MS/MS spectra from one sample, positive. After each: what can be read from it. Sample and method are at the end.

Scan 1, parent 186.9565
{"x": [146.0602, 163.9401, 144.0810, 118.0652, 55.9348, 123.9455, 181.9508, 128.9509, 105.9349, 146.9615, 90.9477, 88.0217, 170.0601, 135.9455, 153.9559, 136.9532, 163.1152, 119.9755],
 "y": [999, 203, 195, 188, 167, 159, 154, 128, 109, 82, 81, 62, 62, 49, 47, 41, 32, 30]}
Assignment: Likely iron adduct ion: FeC4H5NO4+. (p = 0.97). Retention 76 s.

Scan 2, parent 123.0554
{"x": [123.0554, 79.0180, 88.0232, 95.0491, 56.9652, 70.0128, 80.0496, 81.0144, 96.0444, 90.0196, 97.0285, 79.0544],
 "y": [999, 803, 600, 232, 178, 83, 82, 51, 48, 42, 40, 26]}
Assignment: C6H7N2O+; most likely C6H6N2O as [M+H]+. No structure assigned. Retention 77 s.

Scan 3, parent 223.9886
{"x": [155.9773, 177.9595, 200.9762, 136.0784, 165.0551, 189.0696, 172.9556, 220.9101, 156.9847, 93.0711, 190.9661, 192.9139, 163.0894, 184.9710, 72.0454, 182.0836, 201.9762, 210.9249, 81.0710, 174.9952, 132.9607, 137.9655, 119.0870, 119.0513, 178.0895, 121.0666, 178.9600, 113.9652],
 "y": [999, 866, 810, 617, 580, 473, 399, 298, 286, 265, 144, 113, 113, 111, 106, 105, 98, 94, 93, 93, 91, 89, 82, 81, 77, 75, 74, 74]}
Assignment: Likely inorganic or metal-containing ion. This scan alone may not settle the call. (p = 0.78). Retention 78 s.

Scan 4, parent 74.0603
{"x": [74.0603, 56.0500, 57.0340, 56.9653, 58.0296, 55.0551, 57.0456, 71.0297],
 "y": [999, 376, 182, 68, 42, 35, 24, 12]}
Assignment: C3H8NO+; most likely C3H7NO as [M+H]+. No structure assigned. (p = 0.99). Retention 78 s.
Annotated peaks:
  56.0500: C3H6N+
  57.0340: C3H5O+
  58.0296: C2H4NO+
  74.0603: precursor
Ranked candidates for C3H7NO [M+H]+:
  39% Aminoacetone, CC(=O)CN
  4% Propanamide, CCC(N)=O
  3% 3-Aminopropanal, NCCC=O
  54% other

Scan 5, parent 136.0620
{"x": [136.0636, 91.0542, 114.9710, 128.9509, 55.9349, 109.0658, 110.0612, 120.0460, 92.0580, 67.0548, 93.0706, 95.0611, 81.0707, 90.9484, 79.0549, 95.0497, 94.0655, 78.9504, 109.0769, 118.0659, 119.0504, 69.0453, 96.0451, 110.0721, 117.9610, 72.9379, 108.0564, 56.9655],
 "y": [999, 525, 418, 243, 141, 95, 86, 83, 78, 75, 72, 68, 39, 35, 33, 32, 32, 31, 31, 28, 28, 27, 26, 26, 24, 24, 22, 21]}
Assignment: Tentative composition C5H6N5+. This spectrum alone may not be enough to confirm it. Retention 79 s.

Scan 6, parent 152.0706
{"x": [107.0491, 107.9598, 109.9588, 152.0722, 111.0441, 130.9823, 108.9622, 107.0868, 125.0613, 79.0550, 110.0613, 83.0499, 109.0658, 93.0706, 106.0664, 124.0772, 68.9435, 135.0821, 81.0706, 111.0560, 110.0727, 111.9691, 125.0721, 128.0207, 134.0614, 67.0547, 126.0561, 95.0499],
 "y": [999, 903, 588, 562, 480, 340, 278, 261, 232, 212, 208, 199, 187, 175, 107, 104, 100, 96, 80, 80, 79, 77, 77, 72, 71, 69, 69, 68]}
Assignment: Composition C8H10NO2+; not identified further. Retention 79 s.

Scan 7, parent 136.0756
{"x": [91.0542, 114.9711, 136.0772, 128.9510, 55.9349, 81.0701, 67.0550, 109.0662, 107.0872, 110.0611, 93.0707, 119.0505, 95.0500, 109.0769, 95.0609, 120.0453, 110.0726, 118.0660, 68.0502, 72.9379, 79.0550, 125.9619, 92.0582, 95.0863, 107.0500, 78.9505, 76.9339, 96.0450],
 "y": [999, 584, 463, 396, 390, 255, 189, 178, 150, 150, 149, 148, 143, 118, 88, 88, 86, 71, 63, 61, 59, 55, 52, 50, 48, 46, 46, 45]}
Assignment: Tentative composition C8H10NO+. Retention 79 s.

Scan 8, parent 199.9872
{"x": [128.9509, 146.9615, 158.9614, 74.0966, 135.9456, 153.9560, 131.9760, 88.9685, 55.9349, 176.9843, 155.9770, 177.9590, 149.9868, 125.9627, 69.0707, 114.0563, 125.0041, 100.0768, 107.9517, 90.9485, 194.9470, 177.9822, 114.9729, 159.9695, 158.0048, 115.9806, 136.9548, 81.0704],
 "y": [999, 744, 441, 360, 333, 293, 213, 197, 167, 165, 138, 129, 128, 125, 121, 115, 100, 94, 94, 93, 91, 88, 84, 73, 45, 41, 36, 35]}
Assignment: Likely inorganic or metal-containing ion. (p = 0.80). Retention 81 s.

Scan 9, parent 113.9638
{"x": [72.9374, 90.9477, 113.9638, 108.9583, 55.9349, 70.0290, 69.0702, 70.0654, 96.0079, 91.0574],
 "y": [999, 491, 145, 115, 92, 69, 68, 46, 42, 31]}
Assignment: Likely iron adduct ion: FeC2H4NO+. (p = 0.97). Retention 81 s.

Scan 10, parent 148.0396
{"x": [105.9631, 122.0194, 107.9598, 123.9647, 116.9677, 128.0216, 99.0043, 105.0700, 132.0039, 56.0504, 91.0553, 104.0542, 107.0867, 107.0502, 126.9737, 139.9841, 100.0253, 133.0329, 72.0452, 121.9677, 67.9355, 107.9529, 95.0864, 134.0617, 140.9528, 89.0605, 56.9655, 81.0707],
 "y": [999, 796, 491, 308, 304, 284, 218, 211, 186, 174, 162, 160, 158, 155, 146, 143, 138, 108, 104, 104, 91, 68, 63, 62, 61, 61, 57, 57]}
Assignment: By mass alone: 72.0452 C3H6NO+, 56.0504 C3H6N+. Retention 82 s.

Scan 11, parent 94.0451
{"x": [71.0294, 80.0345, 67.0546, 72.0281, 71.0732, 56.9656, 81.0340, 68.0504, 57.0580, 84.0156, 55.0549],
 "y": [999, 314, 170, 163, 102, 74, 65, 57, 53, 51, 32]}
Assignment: Not annotated. Retention 83 s.

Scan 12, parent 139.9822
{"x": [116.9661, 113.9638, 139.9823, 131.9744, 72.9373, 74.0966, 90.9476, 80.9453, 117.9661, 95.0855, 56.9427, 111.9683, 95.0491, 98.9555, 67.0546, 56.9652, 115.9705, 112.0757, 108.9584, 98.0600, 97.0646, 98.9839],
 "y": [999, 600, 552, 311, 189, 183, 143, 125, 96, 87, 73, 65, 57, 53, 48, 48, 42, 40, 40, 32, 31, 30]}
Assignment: Likely inorganic or metal-containing ion. (p = 0.80). Retention 83 s.

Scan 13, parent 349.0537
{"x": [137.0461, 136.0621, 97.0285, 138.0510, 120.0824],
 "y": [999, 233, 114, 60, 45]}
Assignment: Tentatively Inosine-5'-monophosphate, O=c1nc[nH]c2c1ncn2C1OC(COP(=O)(O)O)C(O)C1O (C10H13N4O8P, [M+H]+). Likely class: Purine nucleotides. (p = 0.68). Retention 84 s.
Annotated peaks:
  97.0285: C5H5O2+
  136.0621: C7H8N2O+•
  137.0461: C5H5N4O+
Ranked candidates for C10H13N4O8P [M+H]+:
  68% Inosine-5'-monophosphate, O=c1nc[nH]c2c1ncn2C1OC(COP(=O)(O)O)C(O)C1O
  32% other

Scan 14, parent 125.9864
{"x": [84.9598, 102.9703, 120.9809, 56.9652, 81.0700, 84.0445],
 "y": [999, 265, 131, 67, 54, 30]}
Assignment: Likely calcium adduct ion: CaC3H4NO2+. (p = 0.65). Retention 85 s.

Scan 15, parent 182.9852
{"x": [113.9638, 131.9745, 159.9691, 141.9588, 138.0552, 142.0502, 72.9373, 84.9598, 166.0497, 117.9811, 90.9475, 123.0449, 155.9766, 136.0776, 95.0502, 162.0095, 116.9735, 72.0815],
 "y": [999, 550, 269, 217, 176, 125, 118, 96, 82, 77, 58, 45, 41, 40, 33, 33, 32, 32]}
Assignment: Likely inorganic or metal-containing ion. (p = 0.80). Retention 85 s.

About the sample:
Species: Mus musculus
Mass spectrometer: Q-Exactive
Preparation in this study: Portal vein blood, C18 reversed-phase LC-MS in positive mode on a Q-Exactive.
Genotype: LDLR knockout
Material: portal vein blood
Method: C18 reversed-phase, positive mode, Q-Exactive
Medium: high-fat diet
Project: Mouse Blood Metabolites
Keywords: Mouse, Blood
Repository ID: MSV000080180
